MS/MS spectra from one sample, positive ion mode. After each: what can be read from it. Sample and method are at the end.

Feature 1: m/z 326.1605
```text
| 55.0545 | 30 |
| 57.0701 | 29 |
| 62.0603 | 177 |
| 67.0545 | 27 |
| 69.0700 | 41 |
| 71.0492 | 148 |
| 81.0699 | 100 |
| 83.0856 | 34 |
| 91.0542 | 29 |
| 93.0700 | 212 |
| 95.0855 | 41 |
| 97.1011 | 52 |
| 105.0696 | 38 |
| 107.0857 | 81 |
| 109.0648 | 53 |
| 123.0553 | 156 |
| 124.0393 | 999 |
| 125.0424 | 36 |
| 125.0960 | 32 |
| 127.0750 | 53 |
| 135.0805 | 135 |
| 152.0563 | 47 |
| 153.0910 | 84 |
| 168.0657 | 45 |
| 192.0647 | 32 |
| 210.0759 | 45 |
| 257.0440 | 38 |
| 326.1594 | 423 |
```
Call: Fragments with one fitting formula: 135.0805 C9H11O+, 127.0750 C7H11O2+, 124.0393 C6H6NO2+, 123.0553 C6H7N2O+, 109.0648 C7H9O+, 107.0857 C8H11+, 97.1011 C7H13+, 93.0700 C7H9+, 81.0699 C6H9+, 71.0492 C4H7O+, 62.0603 C2H8NO+. Candidate ion formulas, none certain: C17H20N5O2+ 0.29; C16H24NO6+ 0.12. Eluted at 44 s.

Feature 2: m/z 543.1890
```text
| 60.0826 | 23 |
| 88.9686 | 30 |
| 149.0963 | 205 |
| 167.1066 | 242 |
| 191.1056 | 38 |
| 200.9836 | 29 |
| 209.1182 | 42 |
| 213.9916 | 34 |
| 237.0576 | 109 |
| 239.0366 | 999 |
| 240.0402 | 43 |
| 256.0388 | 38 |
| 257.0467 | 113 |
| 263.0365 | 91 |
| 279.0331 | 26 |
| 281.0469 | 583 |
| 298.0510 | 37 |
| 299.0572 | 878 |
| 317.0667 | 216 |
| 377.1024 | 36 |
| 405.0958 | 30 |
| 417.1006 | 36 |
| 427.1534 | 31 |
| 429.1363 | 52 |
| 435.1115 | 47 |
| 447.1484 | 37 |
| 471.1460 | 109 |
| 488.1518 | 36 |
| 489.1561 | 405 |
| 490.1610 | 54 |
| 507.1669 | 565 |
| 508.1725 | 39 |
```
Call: Neutral losses: 2 H2O to 507.1669. Fragments with one fitting formula: 149.0963 C10H13O+. Eluted at 115 s.

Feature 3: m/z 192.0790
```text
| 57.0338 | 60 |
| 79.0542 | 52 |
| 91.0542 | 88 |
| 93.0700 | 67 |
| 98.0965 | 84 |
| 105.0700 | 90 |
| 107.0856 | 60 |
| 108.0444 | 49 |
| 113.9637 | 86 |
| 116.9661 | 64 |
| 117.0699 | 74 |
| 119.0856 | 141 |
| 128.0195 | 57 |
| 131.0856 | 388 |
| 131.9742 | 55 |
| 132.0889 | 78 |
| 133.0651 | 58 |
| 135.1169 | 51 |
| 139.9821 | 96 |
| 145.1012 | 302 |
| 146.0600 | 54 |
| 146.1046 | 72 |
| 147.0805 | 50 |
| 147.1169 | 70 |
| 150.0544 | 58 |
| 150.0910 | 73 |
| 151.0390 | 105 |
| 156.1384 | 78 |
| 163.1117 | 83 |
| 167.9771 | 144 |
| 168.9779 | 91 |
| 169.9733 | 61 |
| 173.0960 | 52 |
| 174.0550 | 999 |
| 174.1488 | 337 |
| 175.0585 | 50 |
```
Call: Fragments with one fitting formula: 131.0856 C10H11+, 119.0856 C9H11+, 117.0699 C9H9+, 98.0965 C6H12N+, 91.0542 C7H7+, 57.0338 C3H5O+. Eluted at 116 s.

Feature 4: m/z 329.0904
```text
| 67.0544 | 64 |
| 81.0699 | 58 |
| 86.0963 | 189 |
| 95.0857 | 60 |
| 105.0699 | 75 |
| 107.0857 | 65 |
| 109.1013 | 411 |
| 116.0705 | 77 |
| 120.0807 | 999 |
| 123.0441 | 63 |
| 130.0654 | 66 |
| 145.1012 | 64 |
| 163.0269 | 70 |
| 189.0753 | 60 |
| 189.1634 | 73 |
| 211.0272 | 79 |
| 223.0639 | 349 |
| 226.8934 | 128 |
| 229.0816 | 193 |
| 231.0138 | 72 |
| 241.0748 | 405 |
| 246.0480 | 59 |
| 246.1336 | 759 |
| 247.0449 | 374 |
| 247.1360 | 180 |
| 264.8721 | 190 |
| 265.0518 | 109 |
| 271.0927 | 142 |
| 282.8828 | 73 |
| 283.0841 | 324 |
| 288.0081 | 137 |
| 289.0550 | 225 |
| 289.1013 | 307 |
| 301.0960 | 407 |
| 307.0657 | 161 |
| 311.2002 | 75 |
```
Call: Neutral losses: CO to 301.0960, CH2O2 to 283.0841. Fragments with one fitting formula: 145.1012 C11H13+, 130.0654 C9H8N+, 123.0441 C7H7O2+, 120.0807 C8H10N+, 116.0705 C5H10NO2+, 109.1013 C8H13+, 107.0857 C8H11+, 105.0699 C8H9+, 95.0857 C7H11+, 86.0963 C5H12N+, 81.0699 C6H9+, 67.0544 C5H7+. Eluted at 126 s.

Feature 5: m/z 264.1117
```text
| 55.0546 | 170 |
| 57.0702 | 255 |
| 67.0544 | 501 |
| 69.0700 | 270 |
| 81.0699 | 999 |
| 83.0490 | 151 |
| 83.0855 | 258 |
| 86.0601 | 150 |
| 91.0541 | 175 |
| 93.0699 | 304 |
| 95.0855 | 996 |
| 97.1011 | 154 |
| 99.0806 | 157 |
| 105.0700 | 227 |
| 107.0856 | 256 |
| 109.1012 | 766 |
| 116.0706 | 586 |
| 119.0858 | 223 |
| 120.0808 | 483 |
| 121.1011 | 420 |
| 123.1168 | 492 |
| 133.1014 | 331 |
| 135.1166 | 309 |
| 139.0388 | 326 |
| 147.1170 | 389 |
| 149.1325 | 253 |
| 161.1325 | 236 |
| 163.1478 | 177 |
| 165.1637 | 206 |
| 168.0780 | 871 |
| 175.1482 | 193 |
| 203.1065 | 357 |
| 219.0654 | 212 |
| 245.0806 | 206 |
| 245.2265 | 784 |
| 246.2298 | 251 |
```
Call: Fragments with one fitting formula: 133.1014 C10H13+, 120.0808 C8H10N+, 119.0858 C9H11+, 116.0706 C5H10NO2+, 109.1012 C8H13+, 107.0856 C8H11+, 105.0700 C8H9+, 99.0806 C6H11O+, 97.1011 C7H13+, 95.0855 C7H11+, 93.0699 C7H9+, 91.0541 C7H7+, 86.0601 C4H8NO+, 83.0855 C6H11+, 83.0490 C5H7O+, 81.0699 C6H9+, 69.0700 C5H9+, 67.0544 C5H7+, 57.0702 C4H9+, 55.0546 C4H7+. Eluted at 132 s.

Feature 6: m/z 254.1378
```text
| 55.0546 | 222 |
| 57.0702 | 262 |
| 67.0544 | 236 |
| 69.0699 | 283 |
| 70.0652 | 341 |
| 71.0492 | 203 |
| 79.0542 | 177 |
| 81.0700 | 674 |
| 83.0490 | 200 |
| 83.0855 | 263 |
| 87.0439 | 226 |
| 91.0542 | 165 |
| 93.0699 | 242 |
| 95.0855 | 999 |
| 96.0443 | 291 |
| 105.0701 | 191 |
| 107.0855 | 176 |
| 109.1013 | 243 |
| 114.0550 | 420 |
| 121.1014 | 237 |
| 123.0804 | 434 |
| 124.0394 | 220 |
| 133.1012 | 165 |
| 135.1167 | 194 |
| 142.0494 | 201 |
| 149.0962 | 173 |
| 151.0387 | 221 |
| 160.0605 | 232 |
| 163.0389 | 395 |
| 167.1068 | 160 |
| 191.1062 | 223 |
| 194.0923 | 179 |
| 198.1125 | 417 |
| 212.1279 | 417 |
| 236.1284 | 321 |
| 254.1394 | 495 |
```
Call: Neutral losses: H2O to 236.1284, C2H2O to 212.1279. Candidate ion formulas, none certain: C13H20NO4+ 0.80. Top candidate: [M+H]+ of C13H19NO4. Under C13H20NO4+: peaks explained: 236.1284 C13H18NO3+, 212.1279 C11H18NO3+, 198.1125 C10H16NO3+, 191.1062 C12H15O2+, 167.1068 C10H15O2+, 160.0605 C6H10NO4+, 151.0387 C8H7O3+, 149.0962 C10H13O+, 142.0494 C6H8NO3+, 135.1167 C10H15+, 133.1012 C10H13+, 124.0394 C6H6NO2+, 123.0804 C8H11O+, 114.0550 C5H8NO2+, 109.1013 C8H13+, 107.0855 C8H11+, 105.0701 C8H9+, 96.0443 C5H6NO+, 95.0855 C7H11+, 93.0699 C7H9+, 91.0542 C7H7+, 87.0439 C4H7O2+, 83.0855 C6H11+, 83.0490 C5H7O+, 81.0700 C6H9+, 79.0542 C6H7+, 71.0492 C4H7O+, 70.0652 C4H8N+, 69.0699 C5H9+, 67.0544 C5H7+, 57.0702 C4H9+, 55.0546 C4H7+. Eluted at 139 s.

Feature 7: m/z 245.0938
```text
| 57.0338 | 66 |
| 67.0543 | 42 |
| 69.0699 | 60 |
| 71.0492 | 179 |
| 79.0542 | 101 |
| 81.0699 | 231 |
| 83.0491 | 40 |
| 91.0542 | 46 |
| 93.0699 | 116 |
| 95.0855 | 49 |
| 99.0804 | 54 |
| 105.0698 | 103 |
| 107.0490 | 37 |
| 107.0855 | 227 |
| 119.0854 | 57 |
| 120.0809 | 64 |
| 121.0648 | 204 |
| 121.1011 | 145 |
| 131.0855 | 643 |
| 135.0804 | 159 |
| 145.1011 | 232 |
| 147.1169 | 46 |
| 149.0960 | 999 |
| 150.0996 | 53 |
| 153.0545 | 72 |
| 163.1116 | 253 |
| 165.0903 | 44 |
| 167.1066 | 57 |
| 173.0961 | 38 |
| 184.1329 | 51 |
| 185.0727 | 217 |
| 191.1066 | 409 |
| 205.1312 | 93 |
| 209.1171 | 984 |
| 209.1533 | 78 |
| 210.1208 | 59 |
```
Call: Likely formula C12H17ClO3 ([M+H]+, ion C12H18ClO3+). Eluted at 220 s.
Peak formulas, by exact mass: 209.1171: C12H17O3+ loss of HCl | 191.1066: C12H15O2+ loss of H3ClO | 185.0727: C10H14ClO+ loss of C2H4O2 | 167.1066: C10H15O2+ loss of C2H3ClO | 165.0903: C10H13O2+ loss of C2H5ClO | 163.1116: C11H15O+ loss of CH3ClO2 | 153.0545: C8H9O3+ loss of C4H9Cl | 149.0960: C10H13O+ loss of C2H5ClO2 | 147.1169: C11H15+ loss of CH3ClO3 | 145.1011: C11H13+ loss of CH5ClO3 | 135.0804: C9H11O+ | 131.0855: C10H11+ | 121.0648: C8H9O+ | 119.0854: C9H11+ | 107.0855: C8H11+ | 105.0698: C8H9+ | 99.0804: C6H11O+ | 95.0855: C7H11+ | 93.0699: C7H9+ | 91.0542: C7H7+ | 81.0699: C6H9+ | 79.0542: C6H7+ | 71.0492: C4H7O+ | 69.0699: C5H9+ | 67.0543: C5H7+ | 57.0338: C3H5O+

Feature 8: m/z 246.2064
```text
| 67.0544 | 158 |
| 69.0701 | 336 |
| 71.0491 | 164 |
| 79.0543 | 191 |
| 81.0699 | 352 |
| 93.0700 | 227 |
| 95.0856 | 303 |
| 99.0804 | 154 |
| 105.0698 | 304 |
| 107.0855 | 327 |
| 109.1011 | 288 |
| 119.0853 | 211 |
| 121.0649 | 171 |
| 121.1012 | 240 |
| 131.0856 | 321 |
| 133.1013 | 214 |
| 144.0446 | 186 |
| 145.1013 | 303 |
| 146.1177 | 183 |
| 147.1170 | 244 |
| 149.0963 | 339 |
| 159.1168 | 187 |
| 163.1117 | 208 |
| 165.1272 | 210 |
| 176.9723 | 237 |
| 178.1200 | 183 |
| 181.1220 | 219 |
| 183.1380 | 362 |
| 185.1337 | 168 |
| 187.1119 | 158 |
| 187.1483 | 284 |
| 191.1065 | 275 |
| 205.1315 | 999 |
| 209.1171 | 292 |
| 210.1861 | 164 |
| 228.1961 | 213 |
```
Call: Best ion formula, uncertain: C13H28NO3+. Eluted at 225 s.
Peak formulas, by exact mass: 228.1961: C13H26NO2+ loss of H2O | 210.1861: C13H24NO+ loss of 2 H2O | 183.1380: C11H19O2+ loss of C2H9NO | 165.1272: C11H17O+ loss of C2H11NO2 | 147.1170: C11H15+ loss of C2H13NO3 | 146.1177: C7H16NO2+ | 133.1013: C10H13+ | 131.0856: C10H11+ | 121.0649: C8H9O+ | 119.0853: C9H11+ | 109.1011: C8H13+ | 107.0855: C8H11+ | 105.0698: C8H9+ | 99.0804: C6H11O+ | 95.0856: C7H11+ | 93.0700: C7H9+ | 81.0699: C6H9+ | 79.0543: C6H7+ | 71.0491: C4H7O+ | 69.0701: C5H9+ | 67.0544: C5H7+

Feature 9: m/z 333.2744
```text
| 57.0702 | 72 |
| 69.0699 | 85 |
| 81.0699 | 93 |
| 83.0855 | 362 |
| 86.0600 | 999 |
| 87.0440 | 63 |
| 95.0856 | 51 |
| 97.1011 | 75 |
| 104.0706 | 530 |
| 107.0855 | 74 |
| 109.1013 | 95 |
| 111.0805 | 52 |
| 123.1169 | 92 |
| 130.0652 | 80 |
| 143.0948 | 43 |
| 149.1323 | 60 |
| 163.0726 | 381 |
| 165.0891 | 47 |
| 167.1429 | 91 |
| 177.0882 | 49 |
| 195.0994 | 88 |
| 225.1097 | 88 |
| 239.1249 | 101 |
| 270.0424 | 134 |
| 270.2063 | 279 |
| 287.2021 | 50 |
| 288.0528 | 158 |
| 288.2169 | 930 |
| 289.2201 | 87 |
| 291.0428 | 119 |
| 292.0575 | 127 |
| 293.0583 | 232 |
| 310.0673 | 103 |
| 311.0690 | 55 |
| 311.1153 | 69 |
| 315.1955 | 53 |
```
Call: Likely formula C17H33NO4 ([M+NH4]+, ion C17H37N2O4+). Eluted at 230 s.
Peak formulas, by exact mass: 288.2169: C15H30NO4+ loss of C2H7N | 270.2063: C15H28NO3+ loss of C2H9NO | 167.1429: C11H19O+ | 149.1323: C11H17+ | 130.0652: C9H8N+ | 123.1169: C9H15+ | 111.0805: C7H11O+ | 109.1013: C8H13+ | 107.0855: C8H11+ | 104.0706: C4H10NO2+ | 97.1011: C7H13+ | 95.0856: C7H11+ | 87.0440: C4H7O2+ | 86.0600: C4H8NO+ | 83.0855: C6H11+ | 81.0699: C6H9+ | 69.0699: C5H9+ | 57.0702: C4H9+

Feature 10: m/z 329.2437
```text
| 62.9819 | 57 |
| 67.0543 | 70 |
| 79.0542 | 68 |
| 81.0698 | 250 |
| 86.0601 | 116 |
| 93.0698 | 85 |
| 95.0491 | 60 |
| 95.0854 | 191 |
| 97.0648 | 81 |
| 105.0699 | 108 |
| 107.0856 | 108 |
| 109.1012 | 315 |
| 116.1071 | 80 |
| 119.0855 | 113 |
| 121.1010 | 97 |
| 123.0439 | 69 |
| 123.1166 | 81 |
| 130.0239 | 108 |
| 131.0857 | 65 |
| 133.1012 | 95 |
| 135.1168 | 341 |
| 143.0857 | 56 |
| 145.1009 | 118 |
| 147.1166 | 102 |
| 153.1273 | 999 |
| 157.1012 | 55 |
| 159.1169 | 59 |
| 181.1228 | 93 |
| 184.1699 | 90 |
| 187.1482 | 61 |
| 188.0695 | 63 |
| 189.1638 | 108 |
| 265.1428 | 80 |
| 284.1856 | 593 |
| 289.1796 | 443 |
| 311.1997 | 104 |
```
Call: Neutral losses: C2H7N to 284.1856. Fragments with one fitting formula: 153.1273 C10H17O+, 147.1166 C11H15+, 135.1168 C10H15+, 133.1012 C10H13+, 123.1166 C9H15+, 123.0439 C7H7O2+, 119.0855 C9H11+, 116.1071 C6H14NO+, 109.1012 C8H13+, 107.0856 C8H11+, 105.0699 C8H9+, 97.0648 C6H9O+, 95.0854 C7H11+, 95.0491 C6H7O+, 93.0698 C7H9+, 86.0601 C4H8NO+, 81.0698 C6H9+, 79.0542 C6H7+, 67.0543 C5H7+. Eluted at 232 s.

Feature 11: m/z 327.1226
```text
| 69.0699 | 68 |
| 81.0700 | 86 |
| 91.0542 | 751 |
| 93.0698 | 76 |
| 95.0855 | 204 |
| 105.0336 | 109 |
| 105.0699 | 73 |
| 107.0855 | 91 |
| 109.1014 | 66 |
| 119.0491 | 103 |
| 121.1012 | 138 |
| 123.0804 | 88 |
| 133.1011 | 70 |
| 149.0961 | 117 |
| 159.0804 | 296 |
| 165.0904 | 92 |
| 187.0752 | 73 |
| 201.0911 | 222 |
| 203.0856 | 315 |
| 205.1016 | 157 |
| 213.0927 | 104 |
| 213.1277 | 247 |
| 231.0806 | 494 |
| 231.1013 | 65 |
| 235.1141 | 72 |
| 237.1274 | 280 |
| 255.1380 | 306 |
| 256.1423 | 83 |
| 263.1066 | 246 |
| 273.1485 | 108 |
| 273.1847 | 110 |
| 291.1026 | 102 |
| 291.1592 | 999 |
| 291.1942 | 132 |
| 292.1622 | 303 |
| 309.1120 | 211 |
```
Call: Likely formula C19H18O5 ([M+H]+, ion C19H19O5+). Eluted at 248 s.
Peak formulas, by exact mass: 309.1120: C19H17O4+ loss of H2O | 263.1066: C18H15O2+ loss of CH2O2 + H2O | 255.1380: C17H19O2+ loss of C2O3 | 237.1274: C17H17O+ loss of C2H2O4 | 231.1013: C14H15O3+ loss of C5H4O2 | 231.0806: C17H11O+ loss of C2H8O4 | 213.1277: C15H17O+ | 205.1016: C16H13+ | 203.0856: C16H11+ | 201.0911: C13H13O2+ | 187.0752: C12H11O2+ | 165.0904: C10H13O2+ | 159.0804: C11H11O+ | 149.0961: C10H13O+ | 133.1011: C10H13+ | 123.0804: C8H11O+ | 119.0491: C8H7O+ | 109.1014: C8H13+ | 107.0855: C8H11+ | 105.0699: C8H9+ | 105.0336: C7H5O+ | 95.0855: C7H11+ | 93.0698: C7H9+ | 91.0542: C7H7+ | 81.0700: C6H9+ | 69.0699: C5H9+

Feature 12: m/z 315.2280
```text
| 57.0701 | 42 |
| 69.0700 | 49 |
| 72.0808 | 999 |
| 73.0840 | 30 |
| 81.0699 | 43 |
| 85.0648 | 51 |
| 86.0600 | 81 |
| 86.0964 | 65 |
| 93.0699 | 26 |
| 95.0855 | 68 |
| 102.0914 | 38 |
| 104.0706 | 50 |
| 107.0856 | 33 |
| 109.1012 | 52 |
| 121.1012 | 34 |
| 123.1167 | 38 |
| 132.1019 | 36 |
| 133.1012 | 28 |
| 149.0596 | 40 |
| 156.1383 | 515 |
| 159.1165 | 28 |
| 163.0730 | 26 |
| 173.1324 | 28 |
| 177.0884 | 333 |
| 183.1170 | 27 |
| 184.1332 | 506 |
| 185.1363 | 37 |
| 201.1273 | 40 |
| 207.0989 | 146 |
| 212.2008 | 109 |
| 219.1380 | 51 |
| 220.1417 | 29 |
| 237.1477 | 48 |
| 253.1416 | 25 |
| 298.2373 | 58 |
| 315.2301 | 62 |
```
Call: Best ion formula, uncertain: C16H31N2O4+. Another ion of the same compound would help confirm this. Eluted at 266 s.
Peak formulas, by exact mass: 315.2301: C16H31N2O4+ (precursor) | 237.1477: C14H21O3+ loss of C2H10N2O | 219.1380: C14H19O2+ loss of C2H12N2O2 | 212.2008: C13H26NO+ | 201.1273: C14H17O+ | 184.1332: C10H18NO2+ | 156.1383: C9H18NO+ | 149.0596: C9H9O2+ | 109.1012: C8H13+ | 104.0706: C4H10NO2+ | 95.0855: C7H11+ | 86.0964: C5H12N+ | 86.0600: C4H8NO+ | 85.0648: C5H9O+ | 81.0699: C6H9+ | 72.0808: C4H10N+ | 69.0700: C5H9+ | 57.0701: C4H9+

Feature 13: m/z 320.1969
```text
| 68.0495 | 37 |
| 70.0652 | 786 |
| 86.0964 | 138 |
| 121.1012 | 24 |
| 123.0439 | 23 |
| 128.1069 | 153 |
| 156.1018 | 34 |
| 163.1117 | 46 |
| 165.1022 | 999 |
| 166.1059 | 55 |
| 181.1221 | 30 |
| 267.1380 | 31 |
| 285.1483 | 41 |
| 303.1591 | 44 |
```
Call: Candidate ion formulas, none certain: C17H26N3O3+ 0.57. Top candidate: [M+H]+ of C17H25N3O3. Under C17H26N3O3+: fragment formulas: 165.1022 C9H13N2O+, 163.1117 C11H15O+, 128.1069 C7H14NO+, 86.0964 C5H12N+, 70.0652 C4H8N+. Eluted at 270 s.

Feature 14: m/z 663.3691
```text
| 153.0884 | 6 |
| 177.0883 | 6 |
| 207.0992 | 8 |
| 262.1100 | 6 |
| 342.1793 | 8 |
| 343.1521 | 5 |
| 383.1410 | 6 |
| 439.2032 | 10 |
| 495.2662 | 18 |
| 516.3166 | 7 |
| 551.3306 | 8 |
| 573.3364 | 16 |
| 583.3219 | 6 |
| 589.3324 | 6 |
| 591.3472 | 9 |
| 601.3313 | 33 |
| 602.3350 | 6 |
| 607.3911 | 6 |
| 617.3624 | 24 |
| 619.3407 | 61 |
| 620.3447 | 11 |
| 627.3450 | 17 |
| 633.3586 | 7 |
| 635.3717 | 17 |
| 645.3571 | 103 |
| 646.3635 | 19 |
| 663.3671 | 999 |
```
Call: Best ion formula, uncertain: C30H52N6NaO9+. Eluted at 271 s.
Peak formulas, by exact mass: 663.3671: C30H52N6NaO9+ (precursor) | 645.3571: C30H50N6NaO8+ loss of H2O | 635.3717: C29H52N6NaO8+ loss of CO | 633.3586: C29H50N6NaO8+ loss of CH2O | 619.3407: C28H48N6NaO8+ loss of C2H4O | 617.3624: C29H50N6NaO7+ loss of CH2O2 | 601.3313: C28H46N6NaO7+ loss of C2H6O2 | 591.3472: C27H48N6NaO7+ loss of C3H4O2 | 573.3364: C27H46N6NaO6+ loss of C3H6O3 | 342.1793: C17H25N3NaO3+

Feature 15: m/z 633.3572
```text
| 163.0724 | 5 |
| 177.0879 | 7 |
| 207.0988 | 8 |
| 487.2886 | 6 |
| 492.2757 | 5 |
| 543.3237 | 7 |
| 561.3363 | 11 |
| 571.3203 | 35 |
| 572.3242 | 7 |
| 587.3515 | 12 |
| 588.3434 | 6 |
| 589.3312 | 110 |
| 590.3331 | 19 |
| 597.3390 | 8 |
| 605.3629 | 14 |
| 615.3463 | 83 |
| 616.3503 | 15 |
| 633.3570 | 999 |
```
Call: Neutral losses: H2O to 615.3463, CO to 605.3629, CH2O2 to 587.3515. Eluted at 274 s.

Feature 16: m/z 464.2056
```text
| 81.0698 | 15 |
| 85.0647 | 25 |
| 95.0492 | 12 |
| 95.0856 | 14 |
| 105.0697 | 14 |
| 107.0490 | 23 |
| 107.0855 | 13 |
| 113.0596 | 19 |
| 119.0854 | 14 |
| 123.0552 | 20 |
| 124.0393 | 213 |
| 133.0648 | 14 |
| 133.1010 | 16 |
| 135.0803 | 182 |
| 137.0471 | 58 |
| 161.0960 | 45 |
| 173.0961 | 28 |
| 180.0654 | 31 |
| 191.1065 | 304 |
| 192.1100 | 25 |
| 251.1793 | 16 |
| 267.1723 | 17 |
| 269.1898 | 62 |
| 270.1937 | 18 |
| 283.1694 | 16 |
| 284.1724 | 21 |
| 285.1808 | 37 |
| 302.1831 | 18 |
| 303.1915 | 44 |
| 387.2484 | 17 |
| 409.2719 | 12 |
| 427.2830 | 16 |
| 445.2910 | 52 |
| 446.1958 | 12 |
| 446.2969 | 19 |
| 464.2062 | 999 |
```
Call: Candidate ion formulas, none certain: C19H34N3O8S+ 0.52. Top candidate: [M+H]+ of C19H33N3O8S. Under C19H34N3O8S+: peaks explained: 446.1958 C19H32N3O7S+, 303.1915 C14H27N2O5+, 285.1808 C14H25N2O4+, 283.1694 C11H27N2O4S+, 191.1065 C12H15O2+, 180.0654 C9H10NO3+, 173.0961 C12H13O+, 161.0960 C11H13O+, 135.0803 C9H11O+, 133.1010 C10H13+, 133.0648 C9H9O+, 124.0393 C6H6NO2+, 123.0552 C6H7N2O+, 119.0854 C9H11+, 113.0596 C6H9O2+, 107.0855 C8H11+, 107.0490 C7H7O+, 105.0697 C8H9+, 95.0856 C7H11+, 85.0647 C5H9O+, 81.0698 C6H9+. Eluted at 276 s.

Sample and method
Source: Alternaria
Acquired on: Q Exactive
This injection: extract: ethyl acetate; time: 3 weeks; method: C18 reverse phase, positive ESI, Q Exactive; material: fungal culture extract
Dataset: Chemical and Genetic Fungal Diversity
